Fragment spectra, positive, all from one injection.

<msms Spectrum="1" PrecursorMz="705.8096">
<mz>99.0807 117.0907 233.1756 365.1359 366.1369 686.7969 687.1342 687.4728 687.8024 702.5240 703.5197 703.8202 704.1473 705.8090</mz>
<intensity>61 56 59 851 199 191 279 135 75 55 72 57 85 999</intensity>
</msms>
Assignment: Small ions: 99.0807 C6H11O+. Observed at 10.4 min.

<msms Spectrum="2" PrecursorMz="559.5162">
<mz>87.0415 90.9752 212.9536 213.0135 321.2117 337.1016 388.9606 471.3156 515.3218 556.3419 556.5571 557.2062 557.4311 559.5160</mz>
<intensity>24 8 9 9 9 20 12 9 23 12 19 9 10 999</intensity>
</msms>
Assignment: Tentative composition C34H68N2NaO2+. Another ion of the same compound would help confirm this. Observed at 10.4 min.

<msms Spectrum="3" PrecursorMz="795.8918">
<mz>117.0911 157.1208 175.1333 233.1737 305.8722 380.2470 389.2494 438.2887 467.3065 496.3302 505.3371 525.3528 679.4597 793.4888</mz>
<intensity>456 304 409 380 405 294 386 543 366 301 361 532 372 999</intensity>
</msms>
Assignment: Small ions: 117.0911 C6H13O2+. Observed at 10.4 min.

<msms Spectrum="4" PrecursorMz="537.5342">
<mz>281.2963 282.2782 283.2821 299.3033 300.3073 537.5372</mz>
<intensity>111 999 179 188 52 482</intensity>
<ann>"" "C18H36NO+" "" "" "" "C34H69N2O2+ precursor"</ann>
</msms>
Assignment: [M+H]+ of C34H68N2O2; a weak lead is N-[2-(hexadecanoylamino)ethyl]hexadecanamide, CCCCCCCCCCCCCCCC(=O)NCCNC(=O)CCCCCCCCCCCCCCC or something close to it. A better scan would help confirm this. Observed at 10.4 min.
Structure candidates for C34H68N2O2 [M+H]+, most likely first: N-[2-(hexadecanoylamino)ethyl]hexadecanamide, CCCCCCCCCCCCCCCC(=O)NCCNC(=O)CCCCCCCCCCCCCCC: 0.70 | other: 0.30

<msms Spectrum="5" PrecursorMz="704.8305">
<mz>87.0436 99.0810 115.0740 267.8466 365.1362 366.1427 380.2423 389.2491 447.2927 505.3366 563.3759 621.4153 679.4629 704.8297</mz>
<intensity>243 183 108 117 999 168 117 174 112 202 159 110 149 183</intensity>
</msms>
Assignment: Small ions: 99.0810 C6H11O+, 87.0436 C4H7O2+. Observed at 10.4 min.

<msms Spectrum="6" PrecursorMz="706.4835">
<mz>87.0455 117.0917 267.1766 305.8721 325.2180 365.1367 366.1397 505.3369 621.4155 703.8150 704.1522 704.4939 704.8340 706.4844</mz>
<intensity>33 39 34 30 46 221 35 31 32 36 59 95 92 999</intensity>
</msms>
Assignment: Small ions: 117.0917 C6H13O2+. Observed at 10.5 min.

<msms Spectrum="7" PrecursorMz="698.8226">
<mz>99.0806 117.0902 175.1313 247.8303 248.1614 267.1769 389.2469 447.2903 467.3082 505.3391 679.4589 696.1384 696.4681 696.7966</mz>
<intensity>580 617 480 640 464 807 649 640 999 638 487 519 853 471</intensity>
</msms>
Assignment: Small ions: 99.0806 C6H11O+. Observed at 10.5 min.

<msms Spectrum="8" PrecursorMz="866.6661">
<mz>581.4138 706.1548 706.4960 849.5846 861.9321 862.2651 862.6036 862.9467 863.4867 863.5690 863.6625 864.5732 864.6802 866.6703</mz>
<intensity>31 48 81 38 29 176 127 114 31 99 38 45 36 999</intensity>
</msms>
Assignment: Tentative composition C48H93NNaO10+. Another ion of the same compound would help confirm this. Observed at 10.6 min.

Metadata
Sample origin: Homo sapiens
MS platform: maXis
Material: feces
Study: Danone fermentation study
Tags: fecal, fermentation, fermented foods
Repository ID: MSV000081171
